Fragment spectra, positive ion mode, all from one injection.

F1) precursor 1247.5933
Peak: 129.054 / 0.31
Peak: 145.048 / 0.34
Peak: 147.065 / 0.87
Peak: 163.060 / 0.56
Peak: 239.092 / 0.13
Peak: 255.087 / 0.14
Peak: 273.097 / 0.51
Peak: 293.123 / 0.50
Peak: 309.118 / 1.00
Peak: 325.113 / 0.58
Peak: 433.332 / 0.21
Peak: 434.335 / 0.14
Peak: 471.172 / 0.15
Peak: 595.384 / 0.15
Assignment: [M+H]+ of C56H94O30; a weak lead is C=CC(C)(CCC=C(C)CCC=C(C)CCC=C(C)COC1OC(COC2OC(C)C(O)C(O)C2O)C(OC2OC(C)C(OC3OC(CO)C(O)C(O)C3O)C(O)C2O)C(O)C1O)OC1OC(CO)C(O)C(O)C1OC1OC(CO)C(O)C(O)C1O or something close to it. Likely class: Prenol lipids. (p = 0.52). Observed at 4.7 min.
Annotated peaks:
- m/z 129.054 C6H9O3+
- m/z 145.048 C6H9O4+
- m/z 147.065 C6H11O4+
- m/z 163.060 C6H11O5+
- m/z 239.092 C12H15O5+
- m/z 255.087 C12H15O6+
- m/z 273.097 C12H17O7+
- m/z 293.123 C12H21O8+
- m/z 309.118 C12H21O9+
- m/z 325.113 C12H21O10+
- m/z 433.332 C27H45O4+
Possible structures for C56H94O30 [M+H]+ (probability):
- C=CC(C)(CCC=C(C)CCC=C(C)CCC=C(C)COC1OC(COC2OC(C)C(O)C(O)C2O)C(O)C(OC2OC(C)C(O)C(O)C2O)C1OC1OC(CO)C(O)C(O)C1O)OC1OC(CO)C(O)C(O)C1OC1OC(CO)C(O)C(O)C1O 30%
- C=CC(C)(CCC=C(C)CCC=C(C)CCC=C(C)COC1OC(COC2OC(C)C(O)C(O)C2O)C(OC2OC(C)C(OC3OC(CO)C(O)C(O)C3O)C(O)C2O)C(O)C1O)OC1OC(CO)C(O)C(O)C1OC1OC(CO)C(O)C(O)C1O 23%
- C=CC(C)(CCC=C(C)CCC=C(C)CCC=C(C)COC1OC(COC2OC(C)C(O)C(O)C2O)C(OC2OC(C)C(O)C(O)C2O)C(O)C1O)OC1OC(CO)C(OC2OC(CO)C(O)C(O)C2O)C(O)C1OC1OC(CO)C(O)C(O)C1O 6%
- other 41%

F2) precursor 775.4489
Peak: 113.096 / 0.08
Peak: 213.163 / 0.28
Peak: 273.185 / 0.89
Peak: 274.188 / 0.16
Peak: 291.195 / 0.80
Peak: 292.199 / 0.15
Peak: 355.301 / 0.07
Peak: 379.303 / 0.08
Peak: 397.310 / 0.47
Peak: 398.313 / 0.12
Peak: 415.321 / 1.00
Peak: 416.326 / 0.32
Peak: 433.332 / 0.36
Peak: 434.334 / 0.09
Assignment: Best ion formula, uncertain: C39H67O15+. Likely class: Steroids and steroid derivatives. (p = 0.88). Observed at 4.8 min.
Annotated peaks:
- m/z 113.096 C7H13O+
- m/z 213.163 C16H21+
- m/z 273.185 C18H25O2+
- m/z 291.195 C18H27O3+
- m/z 355.301 C25H39O+
- m/z 379.303 C20H43O6+
- m/z 397.310 C27H41O2+
- m/z 415.321 C27H43O3+
- m/z 433.332 C27H45O4+

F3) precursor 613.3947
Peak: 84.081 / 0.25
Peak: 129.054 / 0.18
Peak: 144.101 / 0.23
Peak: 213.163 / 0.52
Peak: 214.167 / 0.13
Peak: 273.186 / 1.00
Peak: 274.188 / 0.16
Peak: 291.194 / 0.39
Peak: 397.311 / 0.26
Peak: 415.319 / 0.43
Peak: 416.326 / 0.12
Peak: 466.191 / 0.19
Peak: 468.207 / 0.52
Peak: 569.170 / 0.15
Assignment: By mass alone: 84.081 C5H10N+. Possible markers: 84.081 (lysine or pipecolate immonium). No formula scored well. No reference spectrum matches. Observed at 4.8 min.

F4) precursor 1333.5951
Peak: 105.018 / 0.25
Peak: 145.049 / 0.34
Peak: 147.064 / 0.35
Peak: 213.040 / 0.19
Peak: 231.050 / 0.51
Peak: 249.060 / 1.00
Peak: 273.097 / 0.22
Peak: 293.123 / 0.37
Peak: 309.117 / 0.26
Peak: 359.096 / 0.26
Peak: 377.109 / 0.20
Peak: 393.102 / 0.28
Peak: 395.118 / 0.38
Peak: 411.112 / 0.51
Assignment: By mass alone: 105.018 C3H5O4+. No formula scored well. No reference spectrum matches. Observed at 4.8 min.

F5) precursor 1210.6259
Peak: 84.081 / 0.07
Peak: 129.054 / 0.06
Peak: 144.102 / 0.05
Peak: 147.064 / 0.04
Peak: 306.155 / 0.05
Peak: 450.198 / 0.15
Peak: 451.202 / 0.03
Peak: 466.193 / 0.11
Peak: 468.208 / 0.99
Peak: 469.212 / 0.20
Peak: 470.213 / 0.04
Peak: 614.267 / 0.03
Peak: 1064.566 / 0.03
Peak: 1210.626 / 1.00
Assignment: Best ion formula, uncertain: C57H96NO26+. (p = 0.54). Observed at 4.8 min.
Annotated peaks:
- m/z 84.081 C5H10N+
- m/z 129.054 C6H9O3+
- m/z 144.102 C7H14NO2+
- m/z 306.155 C13H24NO7+
- m/z 450.198 C19H32NO11+
- m/z 466.193 C19H32NO12+
- m/z 468.208 C19H34NO12+
- m/z 1210.626 C57H96NO26+ (precursor)

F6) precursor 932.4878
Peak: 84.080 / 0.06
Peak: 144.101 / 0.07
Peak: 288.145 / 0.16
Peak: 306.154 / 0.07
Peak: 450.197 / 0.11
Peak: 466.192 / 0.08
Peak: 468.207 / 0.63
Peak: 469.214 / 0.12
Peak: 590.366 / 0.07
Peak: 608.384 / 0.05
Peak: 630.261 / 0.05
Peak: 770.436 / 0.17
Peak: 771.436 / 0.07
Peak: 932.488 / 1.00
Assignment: Mass differences fit C6H10O5 to 770.436. By mass alone: 84.080 C5H10N+. No formula scored well. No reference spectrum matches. Observed at 4.9 min.

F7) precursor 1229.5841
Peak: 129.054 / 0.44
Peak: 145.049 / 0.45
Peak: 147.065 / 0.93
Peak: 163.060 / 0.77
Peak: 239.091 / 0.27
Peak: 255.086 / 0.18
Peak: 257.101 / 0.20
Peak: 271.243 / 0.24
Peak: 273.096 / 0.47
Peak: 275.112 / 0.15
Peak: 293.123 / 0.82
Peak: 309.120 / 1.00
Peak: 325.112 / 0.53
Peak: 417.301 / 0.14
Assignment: Best ion formula, uncertain: C56H93O29+. (p = 0.55). Observed at 4.9 min.
Annotated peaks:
- m/z 129.054 C6H9O3+
- m/z 145.049 C6H9O4+
- m/z 147.065 C6H11O4+
- m/z 163.060 C6H11O5+
- m/z 239.091 C12H15O5+
- m/z 255.086 C12H15O6+
- m/z 257.101 C12H17O6+
- m/z 271.243 C20H31+
- m/z 273.096 C12H17O7+
- m/z 275.112 C12H19O7+
- m/z 293.123 C12H21O8+
- m/z 309.120 C12H21O9+
- m/z 325.112 C12H21O10+
- m/z 417.301 C26H41O4+
Possible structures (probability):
- C=CC(C)(CCC=C(C)CCC=C(C)CCC=C(C)COC1OC(COC2OC(C)C(O)C(O)C2O)C(OC2OC(C)C(O)C(O)C2O)C(O)C1O)OC1OC(CO)C(OC2OC(CO)C(O)C(O)C2O)C(O)C1OC1OC(CO)C(O)C(O)C1O as [M+H-H2O]+ 21%
- Digitonin, CC1CCC2(OC1)OC1C(O)C3C4CCC5CC(OC6OC(CO)C(OC7OC(CO)C(O)C(OC8OCC(O)C(O)C8O)C7OC7OC(CO)C(O)C(OC8OC(CO)C(O)C(O)C8O)C7O)C(O)C6O)C(O)CC5(C)C4CCC3(C)C1C2C as [M+H]+ 7%
- other 72%

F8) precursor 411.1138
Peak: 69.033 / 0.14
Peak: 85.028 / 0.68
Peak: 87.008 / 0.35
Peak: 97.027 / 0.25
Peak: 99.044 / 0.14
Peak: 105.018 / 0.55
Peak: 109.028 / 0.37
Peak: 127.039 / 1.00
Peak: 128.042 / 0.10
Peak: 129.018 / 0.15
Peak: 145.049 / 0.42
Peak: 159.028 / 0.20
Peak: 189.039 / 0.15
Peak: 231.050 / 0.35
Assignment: Best ion formula, uncertain: C15H23O13+. (p = 0.80). Observed at 4.9 min.
Annotated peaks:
- m/z 69.033 C4H5O+
- m/z 85.028 C4H5O2+
- m/z 87.008 C3H3O3+
- m/z 97.027 C5H5O2+
- m/z 99.044 C5H7O2+
- m/z 105.018 C3H5O4+
- m/z 109.028 C6H5O2+
- m/z 127.039 C6H7O3+
- m/z 129.018 C5H5O4+
- m/z 145.049 C6H9O4+
- m/z 159.028 C6H7O5+
- m/z 189.039 C7H9O6+
- m/z 231.050 C9H11O7+
Possible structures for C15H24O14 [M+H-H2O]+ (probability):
- O=C(O)CC(=O)OCC1OC(OC2C(CO)OC(O)C(O)C2O)C(O)C(O)C1O (in silico) 11%
- O=C(O)CC(=O)OCC1OC(OCC2OC(O)C(O)C(O)C2O)C(O)C(O)C1O (in silico) 6%
- other 83%

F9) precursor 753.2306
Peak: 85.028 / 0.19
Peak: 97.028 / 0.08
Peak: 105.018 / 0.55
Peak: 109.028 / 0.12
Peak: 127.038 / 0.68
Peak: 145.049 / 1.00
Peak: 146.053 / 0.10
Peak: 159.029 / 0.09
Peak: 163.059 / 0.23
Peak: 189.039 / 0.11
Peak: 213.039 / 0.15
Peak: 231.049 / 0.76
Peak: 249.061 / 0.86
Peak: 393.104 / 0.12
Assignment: Likely formula C27H44O24 ([M+H]+, ion C27H45O24+). Likely class: Organooxygen compounds. (p = 0.85). Observed at 4.9 min.
Annotated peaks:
- m/z 85.028 C4H5O2+
- m/z 97.028 C5H5O2+
- m/z 105.018 C3H5O4+
- m/z 109.028 C6H5O2+
- m/z 127.038 C6H7O3+
- m/z 145.049 C6H9O4+
- m/z 159.029 C6H7O5+
- m/z 163.059 C6H11O5+
- m/z 189.039 C7H9O6+
- m/z 213.039 C9H9O6+
- m/z 231.049 C9H11O7+
- m/z 249.061 C9H13O8+
- m/z 393.104 C15H21O12+

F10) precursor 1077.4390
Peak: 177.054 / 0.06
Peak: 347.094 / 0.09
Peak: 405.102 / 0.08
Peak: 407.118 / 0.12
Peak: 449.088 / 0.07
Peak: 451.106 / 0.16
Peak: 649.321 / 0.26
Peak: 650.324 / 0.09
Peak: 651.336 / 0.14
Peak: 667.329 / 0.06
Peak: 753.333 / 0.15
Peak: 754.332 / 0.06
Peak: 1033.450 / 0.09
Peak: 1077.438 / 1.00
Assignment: Mass differences fit CO2 to 1033.450, C12H20O10 to 753.333. No formula scored well. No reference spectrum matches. Observed at 4.9 min.

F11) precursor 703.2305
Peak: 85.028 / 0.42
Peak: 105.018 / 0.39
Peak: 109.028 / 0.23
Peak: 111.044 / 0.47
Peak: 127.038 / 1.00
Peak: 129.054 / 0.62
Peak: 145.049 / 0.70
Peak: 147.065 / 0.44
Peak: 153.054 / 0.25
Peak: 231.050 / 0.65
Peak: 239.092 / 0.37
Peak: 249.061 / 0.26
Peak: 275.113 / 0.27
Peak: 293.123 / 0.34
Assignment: Best ion formula, uncertain: C27H43O21+. Likely class: Organooxygen compounds. (p = 0.74). Observed at 5.1 min.
Annotated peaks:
- m/z 85.028 C4H5O2+
- m/z 105.018 C3H5O4+
- m/z 109.028 C6H5O2+
- m/z 111.044 C6H7O2+
- m/z 127.038 C6H7O3+
- m/z 129.054 C6H9O3+
- m/z 145.049 C6H9O4+
- m/z 147.065 C6H11O4+
- m/z 153.054 C8H9O3+
- m/z 231.050 C9H11O7+
- m/z 239.092 C12H15O5+
- m/z 249.061 C9H13O8+
- m/z 275.113 C12H19O7+
- m/z 293.123 C12H21O8+

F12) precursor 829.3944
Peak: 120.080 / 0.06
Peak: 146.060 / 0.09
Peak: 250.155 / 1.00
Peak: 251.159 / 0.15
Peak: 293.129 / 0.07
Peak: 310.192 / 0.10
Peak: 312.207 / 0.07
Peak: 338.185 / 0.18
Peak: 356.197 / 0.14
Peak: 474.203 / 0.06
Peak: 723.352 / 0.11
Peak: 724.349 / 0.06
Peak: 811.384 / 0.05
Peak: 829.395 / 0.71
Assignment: Best ion formula, uncertain: C42H62NaO15+. Another ion of the same compound would help confirm this. (p = 0.66). Observed at 5.2 min.
Annotated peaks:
- m/z 811.384 C42H60NaO14+ (loss of H2O)
- m/z 829.395 C42H62NaO15+ (precursor)

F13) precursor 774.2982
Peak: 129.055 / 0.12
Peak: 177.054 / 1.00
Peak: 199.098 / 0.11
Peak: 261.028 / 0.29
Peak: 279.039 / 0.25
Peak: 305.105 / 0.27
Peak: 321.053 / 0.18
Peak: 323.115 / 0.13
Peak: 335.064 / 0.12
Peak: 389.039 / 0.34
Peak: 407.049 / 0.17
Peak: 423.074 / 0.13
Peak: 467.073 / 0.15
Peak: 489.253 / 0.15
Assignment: No formula scored well. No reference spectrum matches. Observed at 5.2 min.

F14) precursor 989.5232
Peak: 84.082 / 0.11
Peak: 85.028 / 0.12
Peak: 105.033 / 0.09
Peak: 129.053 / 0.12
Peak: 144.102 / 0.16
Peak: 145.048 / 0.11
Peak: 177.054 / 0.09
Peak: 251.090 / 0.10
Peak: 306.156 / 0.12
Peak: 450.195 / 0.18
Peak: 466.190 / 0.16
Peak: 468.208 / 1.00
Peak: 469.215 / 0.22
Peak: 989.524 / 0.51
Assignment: By mass alone: 144.102 C7H14NO2+, 85.028 C4H5O2+, 84.082 C5H10N+. No formula scored well. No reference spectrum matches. Observed at 5.3 min.

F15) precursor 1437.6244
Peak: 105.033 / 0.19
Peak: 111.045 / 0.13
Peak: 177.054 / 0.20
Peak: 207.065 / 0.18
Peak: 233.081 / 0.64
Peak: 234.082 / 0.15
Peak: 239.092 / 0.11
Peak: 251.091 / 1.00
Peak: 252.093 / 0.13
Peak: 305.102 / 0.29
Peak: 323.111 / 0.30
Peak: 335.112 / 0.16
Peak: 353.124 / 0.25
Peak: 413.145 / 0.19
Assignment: By mass alone: 111.045 C6H7O2+. No formula scored well. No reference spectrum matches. Observed at 5.3 min.

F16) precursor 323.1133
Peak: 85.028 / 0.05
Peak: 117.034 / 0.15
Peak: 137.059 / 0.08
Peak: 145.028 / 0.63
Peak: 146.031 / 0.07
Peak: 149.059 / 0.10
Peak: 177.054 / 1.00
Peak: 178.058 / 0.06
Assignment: [M+H-H2O]+ of C16H20O8; a weak lead is COc1cc(C=CC(=O)OC2C(C)OC(O)C(O)C2O)ccc1O or something close to it. Likely class: Cinnamic acids and derivatives. (p = 0.52). Observed at 5.3 min.
Annotated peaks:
- m/z 85.028 C4H5O2+
- m/z 117.034 C8H5O+
- m/z 137.059 C8H9O2+
- m/z 145.028 C9H5O2+
- m/z 149.059 C9H9O2+
- m/z 177.054 C10H9O3+
Possible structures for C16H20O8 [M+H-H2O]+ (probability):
- COc1cc(C=CC(=O)OC2C(C)OC(O)C(O)C2O)ccc1O 40%
- COc1cc(C=CC(=O)OC2C(O)C(C)OC(O)C2O)ccc1O 6%
- COc1cc(C=CC(=O)OC2C(O)OC(C)C(O)C2O)ccc1O 6%
- other 48%

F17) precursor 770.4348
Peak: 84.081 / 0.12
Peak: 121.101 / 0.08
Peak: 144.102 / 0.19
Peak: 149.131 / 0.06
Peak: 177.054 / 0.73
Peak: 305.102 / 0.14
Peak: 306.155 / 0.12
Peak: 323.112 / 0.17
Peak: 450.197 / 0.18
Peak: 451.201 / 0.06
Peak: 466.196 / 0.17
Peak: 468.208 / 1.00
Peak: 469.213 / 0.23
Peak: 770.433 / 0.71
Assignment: By mass alone: 121.101 C9H13+, 84.081 C5H10N+. No formula scored well. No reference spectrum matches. Observed at 5.3 min.

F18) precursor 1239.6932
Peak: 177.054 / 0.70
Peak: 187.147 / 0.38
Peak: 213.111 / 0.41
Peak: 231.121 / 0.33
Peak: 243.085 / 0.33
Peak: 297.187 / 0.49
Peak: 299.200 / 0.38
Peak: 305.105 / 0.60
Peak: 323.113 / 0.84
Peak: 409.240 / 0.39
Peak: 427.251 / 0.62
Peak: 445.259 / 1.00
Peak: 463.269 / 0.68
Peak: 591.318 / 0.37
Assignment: No formula scored well. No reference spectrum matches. Observed at 5.3 min.

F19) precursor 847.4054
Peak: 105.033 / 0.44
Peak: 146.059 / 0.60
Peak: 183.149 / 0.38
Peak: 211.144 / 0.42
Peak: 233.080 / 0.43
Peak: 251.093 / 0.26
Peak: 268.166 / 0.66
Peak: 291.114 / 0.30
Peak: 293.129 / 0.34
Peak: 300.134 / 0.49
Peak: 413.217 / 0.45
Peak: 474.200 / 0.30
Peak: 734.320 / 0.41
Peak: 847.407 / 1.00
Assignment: No formula scored well. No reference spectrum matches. Observed at 5.4 min.

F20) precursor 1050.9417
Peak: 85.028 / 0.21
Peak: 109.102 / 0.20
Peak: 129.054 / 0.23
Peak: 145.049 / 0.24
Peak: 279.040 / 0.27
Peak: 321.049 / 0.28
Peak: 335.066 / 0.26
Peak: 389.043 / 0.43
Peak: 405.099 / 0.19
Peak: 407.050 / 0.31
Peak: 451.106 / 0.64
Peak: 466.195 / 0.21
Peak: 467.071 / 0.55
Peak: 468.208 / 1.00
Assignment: Best ion formula, uncertain: C68H124NO6+. Observed at 5.4 min.

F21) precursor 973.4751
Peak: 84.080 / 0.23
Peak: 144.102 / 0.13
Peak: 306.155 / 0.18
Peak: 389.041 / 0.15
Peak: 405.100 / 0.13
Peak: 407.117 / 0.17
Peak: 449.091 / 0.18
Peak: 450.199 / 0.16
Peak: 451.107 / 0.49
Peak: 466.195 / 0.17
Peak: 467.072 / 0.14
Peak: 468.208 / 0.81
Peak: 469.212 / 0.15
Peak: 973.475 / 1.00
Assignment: By mass alone: 84.080 C5H10N+. Possible markers: 84.080 (lysine or pipecolate immonium). No formula scored well. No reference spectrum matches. Observed at 5.5 min.

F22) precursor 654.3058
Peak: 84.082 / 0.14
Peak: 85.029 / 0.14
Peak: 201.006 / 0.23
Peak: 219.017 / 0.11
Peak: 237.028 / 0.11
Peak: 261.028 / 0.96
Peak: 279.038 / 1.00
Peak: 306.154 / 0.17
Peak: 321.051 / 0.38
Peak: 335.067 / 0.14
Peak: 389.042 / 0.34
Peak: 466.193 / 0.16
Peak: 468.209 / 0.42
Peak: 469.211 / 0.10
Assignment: By mass alone: 85.029 C4H5O2+, 84.082 C5H10N+. No formula scored well. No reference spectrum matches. Observed at 5.5 min.

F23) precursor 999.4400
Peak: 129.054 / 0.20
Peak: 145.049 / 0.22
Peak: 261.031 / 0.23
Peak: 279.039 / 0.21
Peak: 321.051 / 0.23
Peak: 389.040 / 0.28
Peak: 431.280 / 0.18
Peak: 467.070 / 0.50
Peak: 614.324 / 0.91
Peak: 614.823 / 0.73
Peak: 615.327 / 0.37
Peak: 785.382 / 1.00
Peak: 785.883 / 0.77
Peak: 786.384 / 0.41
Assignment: No formula scored well. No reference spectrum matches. Observed at 5.5 min.

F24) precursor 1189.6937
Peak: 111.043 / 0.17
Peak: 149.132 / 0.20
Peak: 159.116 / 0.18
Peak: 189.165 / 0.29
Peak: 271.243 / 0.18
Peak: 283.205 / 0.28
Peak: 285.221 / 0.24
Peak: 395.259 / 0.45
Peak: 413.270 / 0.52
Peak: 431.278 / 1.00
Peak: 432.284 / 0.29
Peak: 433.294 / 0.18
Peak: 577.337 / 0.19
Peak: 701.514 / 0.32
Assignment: By mass alone: 159.116 C12H15+, 149.132 C11H17+. No formula scored well. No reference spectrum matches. Observed at 5.6 min.

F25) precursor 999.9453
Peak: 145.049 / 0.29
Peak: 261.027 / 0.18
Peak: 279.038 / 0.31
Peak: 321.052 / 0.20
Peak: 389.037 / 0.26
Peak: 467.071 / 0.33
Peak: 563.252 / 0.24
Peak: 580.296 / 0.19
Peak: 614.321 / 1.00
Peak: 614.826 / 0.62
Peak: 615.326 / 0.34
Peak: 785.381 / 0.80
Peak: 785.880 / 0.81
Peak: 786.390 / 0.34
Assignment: No formula scored well. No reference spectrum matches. Observed at 5.6 min.

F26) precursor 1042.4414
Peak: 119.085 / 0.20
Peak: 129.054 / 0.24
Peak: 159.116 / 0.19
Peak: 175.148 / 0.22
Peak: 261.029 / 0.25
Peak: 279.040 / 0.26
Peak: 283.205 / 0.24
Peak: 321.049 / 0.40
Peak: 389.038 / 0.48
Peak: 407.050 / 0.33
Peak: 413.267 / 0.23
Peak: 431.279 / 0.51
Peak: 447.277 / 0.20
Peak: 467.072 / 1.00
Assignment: By mass alone: 159.116 C12H15+, 119.085 C9H11+. No formula scored well. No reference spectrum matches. Observed at 5.6 min.

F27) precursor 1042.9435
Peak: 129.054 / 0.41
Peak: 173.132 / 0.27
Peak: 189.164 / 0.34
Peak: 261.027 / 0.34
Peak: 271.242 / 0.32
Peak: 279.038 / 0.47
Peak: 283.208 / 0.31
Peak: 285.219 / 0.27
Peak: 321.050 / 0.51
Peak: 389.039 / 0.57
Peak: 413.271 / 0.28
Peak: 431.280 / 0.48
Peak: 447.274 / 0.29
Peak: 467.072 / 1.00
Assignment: By mass alone: 173.132 C13H17+. No formula scored well. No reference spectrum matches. Observed at 5.6 min.

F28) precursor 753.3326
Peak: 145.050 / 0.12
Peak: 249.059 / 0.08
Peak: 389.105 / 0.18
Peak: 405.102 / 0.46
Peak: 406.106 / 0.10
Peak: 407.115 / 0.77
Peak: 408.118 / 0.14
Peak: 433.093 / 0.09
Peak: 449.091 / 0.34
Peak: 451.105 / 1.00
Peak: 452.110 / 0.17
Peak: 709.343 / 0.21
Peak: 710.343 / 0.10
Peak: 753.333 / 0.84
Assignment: Likely formula C35H54O16 ([M+Na]+, ion C35H54NaO16+). (p = 0.90). Observed at 5.6 min.
Annotated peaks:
- m/z 145.050 C6H9O4+
- m/z 709.343 C34H54NaO14+ (loss of CO2)
- m/z 753.333 C35H54NaO16+ (precursor)

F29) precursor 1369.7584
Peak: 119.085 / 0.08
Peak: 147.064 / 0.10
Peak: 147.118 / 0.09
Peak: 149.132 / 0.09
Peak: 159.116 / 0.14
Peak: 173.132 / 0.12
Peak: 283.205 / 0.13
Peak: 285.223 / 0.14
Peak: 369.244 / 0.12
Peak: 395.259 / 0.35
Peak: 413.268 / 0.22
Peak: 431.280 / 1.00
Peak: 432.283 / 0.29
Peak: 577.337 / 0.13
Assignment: By mass alone: 173.132 C13H17+, 119.085 C9H11+. No formula scored well. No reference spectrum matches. Observed at 5.7 min.

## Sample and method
Source given for the study: Homo sapiens
Acquired on: maXis
Run details: extract: ethanol; method: C18 RP-UHPLC, positive polarity, Bruker maXis Impact; material: chili.pepper
Project: CIAO C18-LC-MS/MS Positive Polarity
Tags: fecal, plasma, food
MassIVE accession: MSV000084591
